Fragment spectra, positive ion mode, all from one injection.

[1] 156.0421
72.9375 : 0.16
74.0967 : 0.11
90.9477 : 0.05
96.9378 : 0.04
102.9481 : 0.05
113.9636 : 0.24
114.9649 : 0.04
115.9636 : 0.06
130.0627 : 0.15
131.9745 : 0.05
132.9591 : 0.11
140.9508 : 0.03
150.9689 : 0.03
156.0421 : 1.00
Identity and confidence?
Reads as inorganic or metal-containing ion. A better scan would help confirm this. tR 7 s.

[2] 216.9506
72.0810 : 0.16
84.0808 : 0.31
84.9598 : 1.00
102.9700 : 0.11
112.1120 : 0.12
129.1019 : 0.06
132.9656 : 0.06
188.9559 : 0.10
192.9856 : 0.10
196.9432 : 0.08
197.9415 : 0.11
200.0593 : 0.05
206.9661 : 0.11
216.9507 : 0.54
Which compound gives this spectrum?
Reads as inorganic or metal-containing ion. tR 13 s.

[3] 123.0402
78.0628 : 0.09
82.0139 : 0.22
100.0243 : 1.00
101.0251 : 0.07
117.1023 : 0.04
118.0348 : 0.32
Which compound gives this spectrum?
Probably not a sample metabolite as such: magnesium adduct ion, MgC4H7N2O+. tR 13 s.

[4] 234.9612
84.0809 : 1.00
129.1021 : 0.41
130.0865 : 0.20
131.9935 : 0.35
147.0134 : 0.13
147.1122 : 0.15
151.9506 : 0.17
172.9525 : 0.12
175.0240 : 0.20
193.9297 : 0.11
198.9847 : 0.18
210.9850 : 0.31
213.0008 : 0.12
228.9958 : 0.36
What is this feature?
Reads as inorganic or metal-containing ion. A better scan would help confirm this. tR 13 s.

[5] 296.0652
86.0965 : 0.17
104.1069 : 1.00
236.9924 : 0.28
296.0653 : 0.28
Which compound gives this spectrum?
Likely Glycero-3-phosphocholine, C[N+](C)(C)CCOP(=O)([O-])OCC(O)CO (C8H20NO6P, [M+K]+). Likely class: Glycerophospholipids. tR 16 s.
Peaks: 86.0965 = C5H12N+; 104.1069 = C5H14NO+ choline; 236.9924 = C5H11KO6P+ (piece *CCOP(=O)([O-])OCC(O)CO); 296.0653 = C8H20KNO6P+ (precursor)
Structure candidates for C8H20NO6P [M+K]+, most likely first: Glycero-3-phosphocholine, C[N+](C)(C)CCOP(=O)([O-])OCC(O)CO 0.87; not listed 0.13

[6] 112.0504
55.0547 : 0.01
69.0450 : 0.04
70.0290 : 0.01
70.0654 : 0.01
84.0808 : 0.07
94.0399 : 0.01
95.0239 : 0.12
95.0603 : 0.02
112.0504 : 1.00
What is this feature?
Likely Cytosine, N=c1ccnc(O)[nH]1 (C4H5N3O, [M+H]+). Likely class: Diazines. tR 16 s.
Peaks: 69.0450 = C3H5N2+ loss of HNCO; 70.0290 = C3H4NO+ loss of CH2N2; 94.0399 = C4H4N3+ loss of H2O; 95.0239 = C4H3N2O+ loss of NH3; 112.0504 = C4H6N3O+ (precursor)
Structure candidates for C4H5N3O [M+H]+, most likely first: Cytosine, N=c1ccnc(O)[nH]1 0.76; not listed 0.24

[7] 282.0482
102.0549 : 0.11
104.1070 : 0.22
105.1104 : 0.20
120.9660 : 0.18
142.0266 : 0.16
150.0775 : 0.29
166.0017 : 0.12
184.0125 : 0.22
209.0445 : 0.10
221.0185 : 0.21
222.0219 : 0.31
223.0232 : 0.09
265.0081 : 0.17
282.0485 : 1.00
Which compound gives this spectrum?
Fragments with one fitting formula: 150.0775 C6H8N5+, 102.0549 C4H8NO2+. No confident formula. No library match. tR 17 s.

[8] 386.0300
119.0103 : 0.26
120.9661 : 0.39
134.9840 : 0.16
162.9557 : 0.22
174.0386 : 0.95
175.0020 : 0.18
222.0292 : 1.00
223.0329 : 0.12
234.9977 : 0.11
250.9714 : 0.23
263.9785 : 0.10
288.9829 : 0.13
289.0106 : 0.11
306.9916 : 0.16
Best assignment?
No confident formula. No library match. tR 17 s.

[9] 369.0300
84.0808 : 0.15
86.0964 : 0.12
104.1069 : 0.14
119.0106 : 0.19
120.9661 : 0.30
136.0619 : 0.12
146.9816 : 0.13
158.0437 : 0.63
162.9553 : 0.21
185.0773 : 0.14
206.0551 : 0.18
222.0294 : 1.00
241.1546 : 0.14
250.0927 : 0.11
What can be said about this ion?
Fragments with one fitting formula: 136.0619 C5H6N5+, 104.1069 C5H14NO+, 86.0964 C5H12N+, 84.0808 C5H10N+. No confident formula. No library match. tR 18 s.

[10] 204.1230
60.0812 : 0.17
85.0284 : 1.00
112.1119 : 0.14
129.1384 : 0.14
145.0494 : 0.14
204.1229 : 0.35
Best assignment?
[M]+ of C9H18NO4; a weak lead is Acetylcarnitine, CC(=O)OC(CC(=O)O)C[N+](C)(C)C or something close to it. tR 18 s.
Peaks: 60.0812 = C3H10N+; 85.0284 = C4H5O2+; 112.1119 = C7H14N+ loss of C2H4O4; 145.0494 = C6H9O4+ loss of C3H9N; 204.1229 = C9H18NO4+ (precursor)
Structure candidates for C9H18NO4 [M+H]+, most likely first: Acetylcarnitine, CC(=O)OC(CC(=O)O)C[N+](C)(C)C 0.30; not listed 0.70

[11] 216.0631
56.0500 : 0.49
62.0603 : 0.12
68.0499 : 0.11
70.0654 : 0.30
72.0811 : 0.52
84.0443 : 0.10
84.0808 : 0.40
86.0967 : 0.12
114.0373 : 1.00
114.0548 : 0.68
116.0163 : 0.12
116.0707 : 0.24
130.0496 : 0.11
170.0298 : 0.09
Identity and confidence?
Fragments with one fitting formula: 130.0496 C5H8NO3+, 116.0707 C5H10NO2+, 114.0548 C5H8NO2+, 84.0443 C4H6NO+, 72.0811 C4H10N+, 70.0654 C4H8N+, 68.0499 C4H6N+, 62.0603 C2H8NO+, 56.0500 C3H6N+. Commonly read as 70.0654 (proline immonium), though other structures fit. No confident formula. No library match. tR 19 s.

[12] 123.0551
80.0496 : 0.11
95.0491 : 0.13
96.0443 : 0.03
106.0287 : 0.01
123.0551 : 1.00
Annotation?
C6H6N2O, seen as [M+H]+; assigned to Nicotinamide, NC(=O)c1cccnc1. tR 21 s.
Peaks: 80.0496 = C5H6N+ loss of HNCO; 96.0443 = C5H6NO+ loss of HCN; 106.0287 = C6H4NO+ loss of NH3; 123.0551 = C6H7N2O+ (precursor)
Structure candidates for C6H6N2O [M+H]+, most likely first: Nicotinamide, NC(=O)c1cccnc1 0.93; not listed 0.07

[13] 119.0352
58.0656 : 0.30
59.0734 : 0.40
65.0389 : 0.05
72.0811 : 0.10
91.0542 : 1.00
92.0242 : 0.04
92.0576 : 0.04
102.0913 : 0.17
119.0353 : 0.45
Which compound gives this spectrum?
Ion formula probably C5H3N4+. Another ion of the same compound would help confirm this. tR 22 s.

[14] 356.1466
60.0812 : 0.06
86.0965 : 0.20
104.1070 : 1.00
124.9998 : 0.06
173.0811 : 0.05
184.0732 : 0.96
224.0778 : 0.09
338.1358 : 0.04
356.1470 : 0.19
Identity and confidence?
Tentatively the lipid LPC 5:1;O (C13H26NO8P, [M+H]+). tR 22 s.
Peaks: 60.0812 = C3H10N+; 86.0965 = C5H12N+; 104.1070 = C5H14NO+; 124.9998 = C2H6O4P+; 173.0811 = C8H13O4+; 184.0732 = C5H15NO4P+; 338.1358 = C13H25NO7P+ loss of H2O; 356.1470 = C13H27NO8P+ (precursor)

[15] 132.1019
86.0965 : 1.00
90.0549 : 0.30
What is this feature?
[M+H]+ of C6H13NO2; a weak lead is Leucine, CC(C)CC(N)C(=O)O or something close to it. tR 23 s.
Peaks: 86.0965 = C5H12N+ loss of CH2O2; 90.0549 = C3H8NO2+ loss of C3H6
Structure candidates for C6H13NO2 [M+H]+, most likely first: Leucine, CC(C)CC(N)C(=O)O 0.56; Isoleucine, CCC(C)C(N)C(=O)O 0.06; not listed 0.38

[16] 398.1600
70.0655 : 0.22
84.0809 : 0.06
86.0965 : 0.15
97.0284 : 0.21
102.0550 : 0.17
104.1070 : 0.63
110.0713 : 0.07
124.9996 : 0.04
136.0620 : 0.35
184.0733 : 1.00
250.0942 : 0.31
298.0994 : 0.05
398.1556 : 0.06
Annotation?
Fragments with one fitting formula: 110.0713 C5H8N3+, 104.1070 C5H14NO+, 102.0550 C4H8NO2+, 97.0284 C5H5O2+, 86.0965 C5H12N+, 84.0809 C5H10N+, 70.0655 C4H8N+. Commonly read as 104.1070 (choline), 70.0655 (proline immonium), though other structures fit. No confident formula. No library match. tR 24 s.

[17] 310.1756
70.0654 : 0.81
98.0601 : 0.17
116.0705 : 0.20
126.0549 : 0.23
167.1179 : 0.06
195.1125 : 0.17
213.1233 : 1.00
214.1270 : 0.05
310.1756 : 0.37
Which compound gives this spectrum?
Likely Pro-Pro-Pro, O=C(O)C1CCCN1C(=O)C1CCCN1C(=O)C1CCCN1 or a close isomer (C15H23N3O4, [M+H]+). tR 25 s.
Peaks: 70.0654 = C4H8N+; 98.0601 = C5H8NO+; 116.0705 = C5H10NO2+; 126.0549 = C6H8NO2+; 167.1179 = C9H15N2O+; 195.1125 = C10H15N2O2+; 213.1233 = C10H17N2O3+ loss of C5H7NO; 310.1756 = C15H24N3O4+ (precursor)
Structure candidates for C15H23N3O4 [M+H]+, most likely first: Pro-Pro-Pro, O=C(O)C1CCCN1C(=O)C1CCCN1C(=O)C1CCCN1 0.79; not listed 0.21

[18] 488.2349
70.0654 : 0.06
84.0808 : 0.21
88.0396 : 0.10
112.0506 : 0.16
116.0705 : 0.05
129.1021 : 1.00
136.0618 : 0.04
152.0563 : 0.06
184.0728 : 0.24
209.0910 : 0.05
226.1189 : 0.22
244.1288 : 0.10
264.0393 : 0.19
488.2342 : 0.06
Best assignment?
[M+H]+ of C20H33N5O9; a weak lead is Ac-SDKP, CC(=O)NC(CO)C(=O)NC(CC(=O)O)C(=O)NC(CCCCN)C(=O)N1CCCC1C(=O)O or something close to it. tR 25 s.
Peaks: 70.0654 = C4H8N+; 84.0808 = C5H10N+; 88.0396 = C3H6NO2+; 112.0506 = C4H6N3O+; 116.0705 = C5H10NO2+; 129.1021 = C6H13N2O+; 136.0618 = C5H6N5+; 152.0563 = C5H6N5O+; 184.0728 = C9H12O4+•; 226.1189 = C10H16N3O3+; 244.1288 = C10H18N3O4+; 488.2342 = C20H34N5O9+ (precursor)
Structure candidates for C20H33N5O9 [M+H]+, most likely first: Ac-SDKP, CC(=O)NC(CO)C(=O)NC(CC(=O)O)C(=O)NC(CCCCN)C(=O)N1CCCC1C(=O)O 0.41; NCCCCC(NC(=O)C(N)CC(=O)O)C(=O)NC(CCC(=O)O)C(=O)N1CCCC1C(=O)O (in silico) 0.09; not listed 0.50

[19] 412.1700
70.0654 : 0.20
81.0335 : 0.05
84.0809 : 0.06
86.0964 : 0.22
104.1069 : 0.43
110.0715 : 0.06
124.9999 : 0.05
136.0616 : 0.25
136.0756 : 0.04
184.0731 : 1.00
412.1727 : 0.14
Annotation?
Tentatively the lipid LPC 8:2;O2 (C16H30NO9P, [M+H]+). tR 27 s.
Peaks: 70.0654 = C4H8N+; 81.0335 = C5H5O+; 84.0809 = C5H10N+; 86.0964 = C5H12N+; 104.1069 = C5H14NO+; 124.9999 = C2H6O4P+; 136.0756 = C8H10NO+; 184.0731 = C5H15NO4P+; 412.1727 = C16H31NO9P+ (precursor)

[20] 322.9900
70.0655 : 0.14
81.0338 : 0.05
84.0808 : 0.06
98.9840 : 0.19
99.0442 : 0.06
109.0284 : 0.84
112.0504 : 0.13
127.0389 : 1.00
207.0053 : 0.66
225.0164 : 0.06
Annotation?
Fragments with one fitting formula: 112.0504 C4H6N3O+, 109.0284 C6H5O2+, 99.0442 C5H7O2+, 84.0808 C5H10N+, 81.0338 C5H5O+, 70.0655 C4H8N+. Formula candidates: C10H8KN2O8+ (score 0.18, explains 76%). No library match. tR 28 s.

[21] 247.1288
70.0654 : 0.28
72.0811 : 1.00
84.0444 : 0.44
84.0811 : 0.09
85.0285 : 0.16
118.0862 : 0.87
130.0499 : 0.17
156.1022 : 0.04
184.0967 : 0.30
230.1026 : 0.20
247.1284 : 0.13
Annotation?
[M+H]+ of C10H18N2O5; best candidate, uncertain: gamma-glutamylvaline, CC(C)C(NC(=O)CCC(N)C(=O)O)C(=O)O. tR 28 s.
Peaks: 70.0654 = C4H8N+; 72.0811 = C4H10N+; 84.0444 = C4H6NO+; 84.0811 = C5H10N+; 85.0285 = C4H5O2+; 118.0862 = C5H12NO2+; 130.0499 = C5H8NO3+; 156.1022 = C8H14NO2+ loss of C2H5NO3; 184.0967 = C9H14NO3+ loss of CH5NO2; 230.1026 = C10H16NO5+ loss of NH3; 247.1284 = C10H19N2O5+ (precursor)
Structure candidates for C10H18N2O5 [M+H]+, most likely first: gamma-glutamylvaline, CC(C)C(NC(=O)CCC(N)C(=O)O)C(=O)O 0.70; 2-amino-5-[[(1S)-1-carboxybutyl]amino]-5-oxopentanoic acid, CCCC(NC(=O)CCC(N)C(=O)O)C(=O)O 0.04; not listed 0.26

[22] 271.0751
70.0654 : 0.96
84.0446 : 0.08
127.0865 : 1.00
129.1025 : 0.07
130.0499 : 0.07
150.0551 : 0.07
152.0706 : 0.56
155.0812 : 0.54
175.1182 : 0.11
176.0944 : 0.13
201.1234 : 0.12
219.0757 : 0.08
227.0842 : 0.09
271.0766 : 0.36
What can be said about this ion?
Ion formula probably C11H15N2O4S+. tR 29 s.
Peaks: 70.0654 = C4H8N+; 84.0446 = C4H6NO+; 127.0865 = C6H11N2O+; 130.0499 = C5H8NO3+; 150.0551 = C8H8NO2+; 152.0706 = C8H10NO2+; 155.0812 = C7H11N2O2+; 176.0944 = C10H12N2O+•; 219.0757 = C11H11N2O3+ loss of H4OS; 227.0842 = C10H15N2O2S+ loss of CO2; 271.0766 = C11H15N2O4S+ (precursor)
Structure candidates for C11H14N2O4S [M+H]+, most likely first: Cc1ncc(CO)c(C2NC(C(=O)O)CS2)c1O 0.34; Cc1ncc(CO)c(C=NC(CS)C(=O)O)c1O (in silico) 0.05; not listed 0.61

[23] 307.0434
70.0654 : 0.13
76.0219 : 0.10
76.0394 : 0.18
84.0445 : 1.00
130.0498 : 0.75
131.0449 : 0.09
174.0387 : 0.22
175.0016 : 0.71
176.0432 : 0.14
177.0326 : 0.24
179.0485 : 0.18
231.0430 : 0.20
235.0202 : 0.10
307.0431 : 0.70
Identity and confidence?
[M+K]+ of C10H12N4O5; best candidate, uncertain: Inosine, O=c1nc[nH]c2c1ncn2C1OC(CO)C(O)C1O. Another ion of the same compound would help confirm this. tR 30 s.
Peaks: 70.0654 = C4H8N+; 76.0394 = C2H6NO2+; 84.0445 = C4H6NO+; 130.0498 = C5H8NO3+; 131.0449 = C4H7N2O3+; 175.0016 = C5H4KN4O+; 307.0431 = C10H12KN4O5+ (precursor)

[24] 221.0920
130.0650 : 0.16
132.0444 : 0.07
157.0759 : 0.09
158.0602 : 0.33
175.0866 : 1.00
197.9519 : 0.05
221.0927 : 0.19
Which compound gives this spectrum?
[M+H]+ of C11H12N2O3; best candidate, uncertain: Oxindolylalanine, NC(CC1C(=O)Nc2ccccc21)C(=O)O. Likely class: Indoles and derivatives. tR 31 s.
Peaks: 130.0650 = C9H8N+ loss of C2H5NO3; 132.0444 = C8H6NO+ loss of C3H7NO2; 157.0759 = C10H9N2+ loss of CH2O2 + H2O; 158.0602 = C10H8NO+ loss of CH5NO2; 175.0866 = C10H11N2O+ loss of CH2O2; 221.0927 = C11H13N2O3+ (precursor)
Structure candidates for C11H12N2O3 [M+H]+, most likely first: Oxindolylalanine, NC(CC1C(=O)Nc2ccccc21)C(=O)O 0.64; O=C(O)C1CC2c3ccccc3NOC2N1 0.04; 2-(3-amino-2-oxo-3,4-dihydro-1H-quinolin-4-yl)acetic acid, NC1C(=O)Nc2ccccc2C1CC(=O)O 0.04; O=C(O)C1CC2(O)c3ccccc3NC2N1 0.03; not listed 0.25

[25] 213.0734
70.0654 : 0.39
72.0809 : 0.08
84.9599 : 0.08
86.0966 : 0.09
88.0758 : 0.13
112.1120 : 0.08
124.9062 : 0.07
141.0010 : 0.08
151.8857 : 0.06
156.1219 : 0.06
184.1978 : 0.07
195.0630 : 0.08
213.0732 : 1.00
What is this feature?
Precursor loses H2O to 195.0630. Fragments with one fitting formula: 70.0654 C4H8N+. Commonly read as 70.0654 (proline immonium), though other structures fit. No confident formula. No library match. tR 32 s.

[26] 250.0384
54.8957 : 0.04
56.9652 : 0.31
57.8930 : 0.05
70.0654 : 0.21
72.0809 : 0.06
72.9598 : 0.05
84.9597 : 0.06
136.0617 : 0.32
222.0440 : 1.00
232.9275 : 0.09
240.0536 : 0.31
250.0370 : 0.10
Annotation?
Precursor loses CO to 222.0440. Fragments with one fitting formula: 136.0617 C5H6N5+, 72.0809 C4H10N+, 70.0654 C4H8N+. Commonly read as 136.0617 (protonated adenine), 70.0654 (proline immonium), though other structures fit. No confident formula. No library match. tR 33 s.

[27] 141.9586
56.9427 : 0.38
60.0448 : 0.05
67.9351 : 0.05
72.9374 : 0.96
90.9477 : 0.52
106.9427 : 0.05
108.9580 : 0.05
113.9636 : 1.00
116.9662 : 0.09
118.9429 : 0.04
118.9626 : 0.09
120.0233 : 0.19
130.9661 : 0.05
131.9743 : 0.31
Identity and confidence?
Reads as inorganic or metal-containing ion. tR 34 s.

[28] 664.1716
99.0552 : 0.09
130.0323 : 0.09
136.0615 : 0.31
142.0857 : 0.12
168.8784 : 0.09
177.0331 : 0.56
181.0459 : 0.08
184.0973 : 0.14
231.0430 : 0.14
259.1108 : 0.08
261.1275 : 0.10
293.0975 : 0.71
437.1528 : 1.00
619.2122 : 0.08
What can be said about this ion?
Fragments with one fitting formula: 136.0615 C5H6N5+, 99.0552 C4H7N2O+. Commonly read as 136.0615 (protonated adenine), though other structures fit. No confident formula. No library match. tR 35 s.

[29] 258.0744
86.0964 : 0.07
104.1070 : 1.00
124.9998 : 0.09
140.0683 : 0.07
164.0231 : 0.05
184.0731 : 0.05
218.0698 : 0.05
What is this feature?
Fragments with one fitting formula: 104.1070 C5H14NO+, 86.0964 C5H12N+. Commonly read as 104.1070 (choline), though other structures fit. No confident formula. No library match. tR 35 s.

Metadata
Sample origin: Mus musculus
Mass spectrometer: Q Exactive
Preparation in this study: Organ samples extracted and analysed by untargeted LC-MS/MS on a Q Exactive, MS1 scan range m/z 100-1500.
Run details: material: thymus; sex: female
Study: ABX 3D Mouse Plates 22-28
